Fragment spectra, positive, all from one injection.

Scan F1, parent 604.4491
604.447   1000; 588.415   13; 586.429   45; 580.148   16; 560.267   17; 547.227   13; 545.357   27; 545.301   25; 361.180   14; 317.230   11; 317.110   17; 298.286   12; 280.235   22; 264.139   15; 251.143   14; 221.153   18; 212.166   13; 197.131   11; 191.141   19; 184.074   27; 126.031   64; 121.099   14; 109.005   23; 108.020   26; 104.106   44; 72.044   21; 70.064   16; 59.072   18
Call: Fragments with one fitting formula: 104.106 C5H14NO+, 72.044 C3H6NO+. Possible markers: 104.106 (choline). Formula: undetermined. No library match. RT 6.5 min.

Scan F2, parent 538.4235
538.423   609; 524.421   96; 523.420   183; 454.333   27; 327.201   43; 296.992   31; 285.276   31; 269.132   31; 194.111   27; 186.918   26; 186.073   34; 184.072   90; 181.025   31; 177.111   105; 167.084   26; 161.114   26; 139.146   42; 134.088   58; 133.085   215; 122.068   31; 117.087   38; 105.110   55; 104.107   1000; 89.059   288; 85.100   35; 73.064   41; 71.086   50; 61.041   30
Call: C28H61NO6P+; most likely C28H60NO6P as [M+H]+. No structure assigned. Likely class: Glycerophospholipids. RT 6.3 min.
Structure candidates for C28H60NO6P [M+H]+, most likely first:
6% CC(C)CCCC(C)CCCC(C)CCCC(C)CCC(OP(=O)([O-])OCC[N+](C)(C)C)C(O)CO
5% CCCCCCCCCCCCCCCCCCOCC(COP(=O)([O-])OCC[N+](C)(C)C)OCC
3% CC(C)CCCC(C)CCCC(C)CCCC(C)CCOCC(O)COP(=O)([O-])OCC[N+](C)(C)C (in silico)
86% not listed
Peaks:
71.086 = C5H11+
73.064 = C4H9O+
104.107 = C5H14NO+
184.072 = C5H15NO4P+
538.423 = C28H61NO6P+ precursor

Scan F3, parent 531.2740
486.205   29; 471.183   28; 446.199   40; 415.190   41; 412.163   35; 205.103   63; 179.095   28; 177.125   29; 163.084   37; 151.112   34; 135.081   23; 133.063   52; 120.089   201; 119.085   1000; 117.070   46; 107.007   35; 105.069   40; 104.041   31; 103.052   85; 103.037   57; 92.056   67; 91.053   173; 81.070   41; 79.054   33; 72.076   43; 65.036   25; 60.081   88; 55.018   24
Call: Fragments with one fitting formula: 119.085 C9H11+, 91.053 C7H7+, 60.081 C3H10N+. Possible markers: 91.053 (benzyl or tropylium). Formula: undetermined. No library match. RT 6.9 min.

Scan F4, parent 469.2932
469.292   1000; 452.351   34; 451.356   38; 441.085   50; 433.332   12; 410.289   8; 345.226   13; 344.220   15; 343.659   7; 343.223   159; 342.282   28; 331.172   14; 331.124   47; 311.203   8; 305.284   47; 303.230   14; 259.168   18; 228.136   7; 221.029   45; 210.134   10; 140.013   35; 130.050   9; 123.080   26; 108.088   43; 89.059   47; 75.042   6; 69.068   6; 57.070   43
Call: C27H42NaO5+; most likely C27H42O5 as [M+Na]+. No structure assigned. This scan alone may not settle the call. RT 6.3 min.
Peaks:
57.070 = C4H9+
123.080 = C8H11O+
259.168 = C17H23O2+
305.284 = C21H37O+
343.223 = C20H32NaO3+
469.292 = C27H42NaO5+ precursor

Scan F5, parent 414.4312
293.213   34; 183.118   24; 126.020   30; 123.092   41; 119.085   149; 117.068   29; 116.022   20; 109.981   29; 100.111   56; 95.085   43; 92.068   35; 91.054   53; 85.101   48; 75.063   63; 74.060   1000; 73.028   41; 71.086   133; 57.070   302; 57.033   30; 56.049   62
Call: C26H56NO2+; most likely C26H55NO2 as [M+H]+. No structure assigned. RT 7.0 min.
Peaks:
56.049 = C3H6N+
57.070 = C4H9+
71.086 = C5H11+
73.028 = C3H5O2+
74.060 = C3H8NO+
85.101 = C6H13+
95.085 = C7H11+

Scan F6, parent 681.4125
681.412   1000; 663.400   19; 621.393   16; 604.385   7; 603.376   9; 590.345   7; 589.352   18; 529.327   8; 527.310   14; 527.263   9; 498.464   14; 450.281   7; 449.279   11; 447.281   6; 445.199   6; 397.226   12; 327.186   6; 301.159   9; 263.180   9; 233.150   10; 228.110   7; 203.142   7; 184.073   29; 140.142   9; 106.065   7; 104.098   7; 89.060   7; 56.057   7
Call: Precursor loses H2O to 663.400, C2H4O2 to 621.393. Fragments with one fitting formula: 106.065 C7H8N+, 89.060 C4H9O2+. Possible markers: 89.060 (polyethylene glycol unit). Candidate ion formulas, none certain: C39H57N2O8+ (score 0.39, explains 82%). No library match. RT 6.6 min.

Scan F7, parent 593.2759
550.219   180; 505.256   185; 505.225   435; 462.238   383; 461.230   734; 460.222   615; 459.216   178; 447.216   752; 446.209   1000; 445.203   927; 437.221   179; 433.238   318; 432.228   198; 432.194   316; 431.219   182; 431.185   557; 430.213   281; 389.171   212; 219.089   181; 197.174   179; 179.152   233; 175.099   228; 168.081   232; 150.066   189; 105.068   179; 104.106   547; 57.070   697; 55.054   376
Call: Best ion formula, uncertain: C35H37N4O5+. Likely class: Tetrapyrroles and derivatives. RT 7.1 min.
Peaks:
55.054 = C4H7+
57.070 = C4H9+
150.066 = C7H8N3O+
168.081 = C12H10N+
175.099 = C11H13NO+•
430.213 = C26H28N3O3+
432.228 = C26H30N3O3+
437.221 = C29H29N2O2+
460.222 = C27H30N3O4+
462.238 = C27H32N3O4+
505.225 = C31H29N4O3+ (loss of C4H8O2)
550.219 = C32H30N4O5+•

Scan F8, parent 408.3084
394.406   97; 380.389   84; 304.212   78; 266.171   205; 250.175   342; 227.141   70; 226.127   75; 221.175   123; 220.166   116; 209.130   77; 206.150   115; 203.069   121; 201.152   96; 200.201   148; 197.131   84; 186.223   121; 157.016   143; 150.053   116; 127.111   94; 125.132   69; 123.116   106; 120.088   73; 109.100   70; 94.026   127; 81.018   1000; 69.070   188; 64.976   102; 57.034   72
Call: Fragments with one fitting formula: 125.132 C9H17+, 69.070 C5H9+, 57.034 C3H5O+. Formula: undetermined. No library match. RT 7.1 min.

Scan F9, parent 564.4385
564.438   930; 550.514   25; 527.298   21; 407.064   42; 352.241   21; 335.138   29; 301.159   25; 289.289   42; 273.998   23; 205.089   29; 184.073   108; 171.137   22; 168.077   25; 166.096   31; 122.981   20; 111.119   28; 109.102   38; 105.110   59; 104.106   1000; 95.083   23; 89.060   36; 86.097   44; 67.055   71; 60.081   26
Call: Likely the lipid LPC O-22:1 (C30H62NO6P, [M+H]+). RT 6.4 min.
Peaks:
67.055 = C5H7+
86.097 = C5H12N+
104.106 = C5H14NO+
184.073 = C5H15NO4P+
289.289 = C21H37+
564.438 = C30H63NO6P+ precursor

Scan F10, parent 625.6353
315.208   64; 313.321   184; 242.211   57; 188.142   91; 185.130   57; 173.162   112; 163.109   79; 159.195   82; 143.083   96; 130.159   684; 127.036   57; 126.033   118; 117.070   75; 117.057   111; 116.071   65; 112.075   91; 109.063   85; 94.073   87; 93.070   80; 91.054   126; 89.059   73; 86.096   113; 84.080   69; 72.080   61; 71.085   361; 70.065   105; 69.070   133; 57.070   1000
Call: C38H81N4O2+; most likely C19H40N2O as [2M+H]+. No structure assigned. This ion alone may not settle the call. RT 6.7 min.
Peaks:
57.070 = C4H9+
69.070 = C5H9+
70.065 = C4H8N+
71.085 = C5H11+
84.080 = C5H10N+
86.096 = C5H12N+
91.054 = C7H7+
93.070 = C7H9+
112.075 = C6H10NO+
116.071 = C5H10NO2+
117.057 = C8H7N+•
117.070 = C9H9+
130.159 = C8H20N+
242.211 = C14H28NO2+
313.321 = C19H41N2O+

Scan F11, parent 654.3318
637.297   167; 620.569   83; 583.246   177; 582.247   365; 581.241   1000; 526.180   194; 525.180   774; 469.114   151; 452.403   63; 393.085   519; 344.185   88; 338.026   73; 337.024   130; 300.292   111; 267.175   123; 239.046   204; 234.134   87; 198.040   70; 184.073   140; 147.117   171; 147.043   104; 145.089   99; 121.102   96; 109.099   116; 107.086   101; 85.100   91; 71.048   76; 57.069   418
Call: C33H54NO8P2+; most likely C33H50O8P2 as [M+NH4]+. No structure assigned. RT 7.1 min.
Structure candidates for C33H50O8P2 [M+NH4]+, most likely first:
46% CC(C)(C)c1ccc(OP2(=O)OCC3(CO2)COP(=O)(Oc2ccc(C(C)(C)C)cc2C(C)(C)C)OC3)c(C(C)(C)C)c1
54% not listed
Peaks:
57.069 = C4H9+
107.086 = C8H11+
121.102 = C9H13+
147.043 = C9H7O2+
147.117 = C11H15+
184.073 = C5H15NO4P+
198.040 = C8H8NO5+
234.134 = C10H20NO5+
239.046 = C11H12O4P+
267.175 = C19H23O+
344.185 = C20H26NO4+
393.085 = C15H23O8P2+
525.180 = C25H35O8P2+
581.241 = C29H43O8P2+ (loss of C4H11N)

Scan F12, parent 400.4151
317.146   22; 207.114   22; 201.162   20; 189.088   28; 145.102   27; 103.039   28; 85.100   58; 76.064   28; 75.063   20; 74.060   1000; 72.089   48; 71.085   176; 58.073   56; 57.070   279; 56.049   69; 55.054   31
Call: C25H54NO2+; most likely C25H53NO2 as [M+H]+. No structure assigned. RT 6.6 min.
Peaks:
56.049 = C3H6N+
57.070 = C4H9+
71.085 = C5H11+
74.060 = C3H8NO+
85.100 = C6H13+

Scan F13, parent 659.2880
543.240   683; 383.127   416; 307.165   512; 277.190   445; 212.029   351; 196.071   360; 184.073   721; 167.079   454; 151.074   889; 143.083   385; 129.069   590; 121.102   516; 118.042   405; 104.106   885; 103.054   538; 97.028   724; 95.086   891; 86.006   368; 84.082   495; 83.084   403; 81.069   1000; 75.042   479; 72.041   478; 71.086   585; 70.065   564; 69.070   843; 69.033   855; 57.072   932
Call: Fragments with one fitting formula: 129.069 C10H9+, 121.102 C9H13+, 103.054 C8H7+, 95.086 C7H11+, 81.069 C6H9+, 71.086 C5H11+, 70.065 C4H8N+, 69.070 C5H9+. Possible markers: 70.065 (proline immonium). Formula: undetermined. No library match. RT 7.1 min.

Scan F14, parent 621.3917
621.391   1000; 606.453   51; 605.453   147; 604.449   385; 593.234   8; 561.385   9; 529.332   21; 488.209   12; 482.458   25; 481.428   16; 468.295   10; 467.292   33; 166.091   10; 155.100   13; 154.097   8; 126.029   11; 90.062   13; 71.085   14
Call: Best ion formula, uncertain: C33H59NaO7P+. This ion alone may not settle the call. RT 6.4 min.

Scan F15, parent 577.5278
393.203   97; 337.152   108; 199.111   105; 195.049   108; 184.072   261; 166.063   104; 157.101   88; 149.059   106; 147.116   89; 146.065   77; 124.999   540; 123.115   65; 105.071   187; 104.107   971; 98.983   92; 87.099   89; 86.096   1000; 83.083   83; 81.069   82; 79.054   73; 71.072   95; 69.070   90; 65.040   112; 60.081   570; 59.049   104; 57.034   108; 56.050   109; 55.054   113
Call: C34H70N2NaO3+; most likely C34H70N2O3 as [M+Na]+. No structure assigned. This ion alone may not settle the call. RT 7.1 min.
Peaks:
55.054 = C4H7+
56.050 = C3H6N+
57.034 = C3H5O+
59.049 = C3H7O+
60.081 = C3H10N+
69.070 = C5H9+
79.054 = C6H7+
81.069 = C6H9+
86.096 = C5H12N+
104.107 = C5H14NO+
105.071 = C8H9+
147.116 = C11H15+
157.101 = C12H13+

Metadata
Source: Tunicata
Instrument: 6545 Q-TOF LC/MS
Preparation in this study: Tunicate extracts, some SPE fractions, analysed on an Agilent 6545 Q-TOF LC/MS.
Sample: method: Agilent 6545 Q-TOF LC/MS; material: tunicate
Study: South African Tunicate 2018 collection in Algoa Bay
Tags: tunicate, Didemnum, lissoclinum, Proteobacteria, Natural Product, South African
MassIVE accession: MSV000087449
